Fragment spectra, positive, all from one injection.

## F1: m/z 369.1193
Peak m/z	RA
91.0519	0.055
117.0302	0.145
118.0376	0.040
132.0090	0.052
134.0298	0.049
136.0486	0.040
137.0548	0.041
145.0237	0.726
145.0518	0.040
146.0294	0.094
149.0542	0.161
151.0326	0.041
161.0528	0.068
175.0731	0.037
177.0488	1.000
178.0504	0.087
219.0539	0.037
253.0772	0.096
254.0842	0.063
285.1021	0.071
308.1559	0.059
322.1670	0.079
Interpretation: Best ion formula, uncertain: C17H21O9+. Some main peaks are unassigned, so the spectrum may be mixed. Retention time: 6.8 min.

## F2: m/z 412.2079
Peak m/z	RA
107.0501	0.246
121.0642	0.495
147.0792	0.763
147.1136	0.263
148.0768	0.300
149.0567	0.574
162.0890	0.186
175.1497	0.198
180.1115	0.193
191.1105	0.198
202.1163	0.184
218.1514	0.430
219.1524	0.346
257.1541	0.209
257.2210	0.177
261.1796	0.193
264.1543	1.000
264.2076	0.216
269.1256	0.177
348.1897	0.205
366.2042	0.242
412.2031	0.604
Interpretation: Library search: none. No confident formula. Precursor loses CH2O2 to 366.2042, CH2O2 + H2O to 348.1897. Retention time: 7.0 min.

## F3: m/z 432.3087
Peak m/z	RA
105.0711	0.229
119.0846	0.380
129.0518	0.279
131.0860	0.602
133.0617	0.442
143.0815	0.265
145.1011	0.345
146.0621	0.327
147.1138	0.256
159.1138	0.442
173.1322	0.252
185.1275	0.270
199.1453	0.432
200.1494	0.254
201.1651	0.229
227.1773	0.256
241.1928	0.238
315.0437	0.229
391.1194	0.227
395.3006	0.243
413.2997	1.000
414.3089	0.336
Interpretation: Best ion formula, uncertain: C26H42NO4+. Some main peaks are unassigned, so the spectrum may be mixed. Retention time: 7.6 min.

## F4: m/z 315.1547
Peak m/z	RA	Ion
93.0710	0.058	C7H9+
103.0549	0.213	C8H7+
104.0576	0.112
107.0493	0.532	C7H7O+
117.0710	0.044	C9H9+
119.0827	0.070
120.9743	0.041
121.0641	1.000	C8H9O+
122.0680	0.137
133.0662	0.056
147.0788	0.252	C10H11O+
149.0596	0.565	C9H9O2+
150.0611	0.194
171.1144	0.042	C13H15+
201.1177	0.043
203.9204	0.046
212.0643	0.054
213.1166	0.046
222.9364	0.044
229.1343	0.055
271.1811	0.042
293.1915	0.047
Interpretation: Best ion formula, uncertain: C19H23O4+. This spectrum alone may not be enough to confirm it. Confidence 0.65. Retention time: 7.6 min.
Possible structures for C19H22O4 [M+H]+ (probability): Oc1ccc2cc1-c1cc(ccc1O)CCC(O)CC(O)CC2 0.15; not listed 0.85

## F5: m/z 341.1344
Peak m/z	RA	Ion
104.0575	0.125
107.0492	0.684	C7H7O+
117.0318	0.205	C8H5O+
119.0471	0.266	C8H7O+
131.0465	0.143
137.0612	0.368
145.0278	0.712	C9H5O2+
147.0417	0.900	C9H7O2+
148.0454	0.452
149.0616	0.303
161.0571	0.150	C10H9O2+
177.0538	1.000	C10H9O3+
178.0546	0.213
185.0522	0.198
188.0535	0.113
195.0784	0.116	C14H11O+
204.0734	0.116
223.0718	0.330	C15H11O2+
235.0921	0.241
240.2233	0.146
255.0979	0.150	C16H15O3+ (C4H6O2 lost)
285.1163	0.114
Interpretation: Best ion formula, uncertain: C20H21O5+. Confidence 0.59. Retention time: 7.7 min.
Possible structures for C20H20O5 [M+H]+ (probability): COc1cc(C=CC(=O)CC(=O)CCc2ccc(O)cc2)ccc1O 0.11; COc1cc(CCC(=O)CC(=O)C=Cc2ccc(O)cc2)ccc1O 0.09; COc1cc(O)ccc1C=CC(=O)CC(=O)CCc1ccc(O)cc1 0.08; COc1cc(C=CC(O)=CC(=O)CCc2ccc(O)cc2)ccc1O 0.04; not listed 0.68

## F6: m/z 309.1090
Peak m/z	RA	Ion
103.0543	0.039
119.0493	0.237	C8H7O+
120.0517	0.083
121.0627	0.098	C8H9O+
123.1196	0.052
131.0492	0.089	C9H7O+
138.0388	0.045
143.0452	0.042
145.0333	0.042
147.0435	1.000	C9H7O2+
147.0800	0.041	C10H11O+
148.0441	0.096
149.0600	0.062	C9H9O2+
167.0872	0.070
173.0569	0.039
181.0627	0.041	C13H9O+
201.0607	0.045
210.0677	0.041
225.0871	0.280
273.1452	0.042
292.1338	0.045
293.1573	0.042
Interpretation: Likely formula C19H16O4 ([M+H]+, ion C19H17O4+). Confidence 0.82. Retention time: 7.8 min.
Possible structures for C19H16O4 [M+H]+ (probability): 5-hydroxy-1,7-bis(4-hydroxyphenyl)hepta-1,4,6-trien-3-one, O=C(C=Cc1ccc(O)cc1)C=C(O)C=Cc1ccc(O)cc1 0.15; Bisdemethoxycurcumin, O=C(C=Cc1ccc(O)cc1)CC(=O)C=Cc1ccc(O)cc1 0.08; 5-hydroxy-1,7-bis(3-hydroxyphenyl)hepta-1,4,6-trien-3-one, O=C(C=Cc1cccc(O)c1)C=C(O)C=Cc1cccc(O)c1 0.06; not listed 0.71

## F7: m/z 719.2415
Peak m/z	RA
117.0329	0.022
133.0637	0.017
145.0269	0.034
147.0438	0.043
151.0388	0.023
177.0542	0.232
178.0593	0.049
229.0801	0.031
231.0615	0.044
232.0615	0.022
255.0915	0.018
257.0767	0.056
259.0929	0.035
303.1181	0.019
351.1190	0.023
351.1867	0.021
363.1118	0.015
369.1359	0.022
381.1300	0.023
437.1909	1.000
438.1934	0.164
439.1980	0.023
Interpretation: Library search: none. Tentative formulas, best first: C25H43N4O20+ 0.10. Retention time: 8.2 min.

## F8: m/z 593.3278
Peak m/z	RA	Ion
180.1001	0.407	C10H14NO2+
181.0992	0.179	C14H13+
266.2746	0.073
267.1056	0.075	C11H15N4O4+
269.2050	0.084
293.2042	0.288	C13H29N2O5+
294.2087	0.090
299.1370	0.133	C17H19N2O3+
301.0831	0.079
301.1535	1.000	C17H21N2O3+
302.1550	0.332
321.2436	0.178
325.2039	0.106
345.2339	0.081
355.2206	0.145	C18H31N2O5+
381.1228	0.102
439.2155	0.084
453.2459	0.076	C25H33N4O4+
471.2068	0.080
505.0928	0.080
591.3767	0.095
591.3932	0.114
Interpretation: Likely formula C33H44N4O6 ([M+H]+, ion C33H45N4O6+). Likely class: Tetrapyrroles and derivatives. A better scan would help confirm this. Confidence 0.90. Retention time: 9.8 min.
Possible structures for C33H44N4O6 [M+H]+ (probability): Urobilinogen, CCC1=C(C)C(Cc2[nH]c(Cc3[nH]c(CC4NC(=O)C(C)=C4CC)c(C)c3CCC(=O)O)c(CCC(=O)O)c2C)NC1=O 0.30; not listed 0.70

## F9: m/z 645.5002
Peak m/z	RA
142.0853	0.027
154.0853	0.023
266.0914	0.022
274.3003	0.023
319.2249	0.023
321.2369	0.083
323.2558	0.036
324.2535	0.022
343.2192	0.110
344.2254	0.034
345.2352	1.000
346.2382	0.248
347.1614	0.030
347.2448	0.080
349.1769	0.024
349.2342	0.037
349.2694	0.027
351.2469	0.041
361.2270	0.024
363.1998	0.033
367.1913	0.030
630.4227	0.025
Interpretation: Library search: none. Tentative formulas, best first: C35H69N2O8+ 0.12. Retention time: 10.5 min.

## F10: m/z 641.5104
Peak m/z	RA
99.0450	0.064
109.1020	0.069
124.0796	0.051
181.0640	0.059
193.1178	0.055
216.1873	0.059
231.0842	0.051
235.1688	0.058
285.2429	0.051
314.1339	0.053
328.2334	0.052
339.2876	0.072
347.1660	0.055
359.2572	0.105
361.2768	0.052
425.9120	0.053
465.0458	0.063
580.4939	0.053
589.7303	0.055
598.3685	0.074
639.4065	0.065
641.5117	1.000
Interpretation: Best ion formula, uncertain: C41H69O5+. Retention time: 12.7 min.

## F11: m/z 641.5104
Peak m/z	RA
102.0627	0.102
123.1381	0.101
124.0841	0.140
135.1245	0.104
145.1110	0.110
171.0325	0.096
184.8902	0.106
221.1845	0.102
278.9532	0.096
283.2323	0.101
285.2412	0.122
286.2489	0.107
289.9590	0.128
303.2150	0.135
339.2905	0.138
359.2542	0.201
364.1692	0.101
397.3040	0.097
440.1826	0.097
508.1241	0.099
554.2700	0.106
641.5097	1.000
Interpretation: Best ion formula, uncertain: C41H69O5+. Retention time: 13.3 min.

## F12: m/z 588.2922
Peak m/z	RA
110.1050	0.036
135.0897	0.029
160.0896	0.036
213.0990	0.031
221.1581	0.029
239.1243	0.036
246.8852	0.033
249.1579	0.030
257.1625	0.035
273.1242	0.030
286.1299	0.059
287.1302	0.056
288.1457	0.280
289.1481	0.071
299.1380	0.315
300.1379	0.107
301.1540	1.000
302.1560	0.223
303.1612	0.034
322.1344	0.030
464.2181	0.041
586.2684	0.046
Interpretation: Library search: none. Tentative formulas, best first: C35H42NO7+ 0.22. Retention time: 13.3 min.

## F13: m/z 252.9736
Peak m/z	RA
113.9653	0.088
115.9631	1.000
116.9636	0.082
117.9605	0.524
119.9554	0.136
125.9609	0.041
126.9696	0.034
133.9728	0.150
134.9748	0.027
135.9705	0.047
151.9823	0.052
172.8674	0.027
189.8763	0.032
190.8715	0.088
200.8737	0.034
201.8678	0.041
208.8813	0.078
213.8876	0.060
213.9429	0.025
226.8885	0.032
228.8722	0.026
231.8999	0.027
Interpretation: Reads as inorganic or metal-containing ion. Confidence 0.80. Retention time: 16.4 min.

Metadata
Species: Homo sapiens
Mass spectrometer: maXis
Study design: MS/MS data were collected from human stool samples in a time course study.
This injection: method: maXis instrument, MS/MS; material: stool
Data set: Human Stool Study from Human Stool
Tags: Human, Time Course, Stool
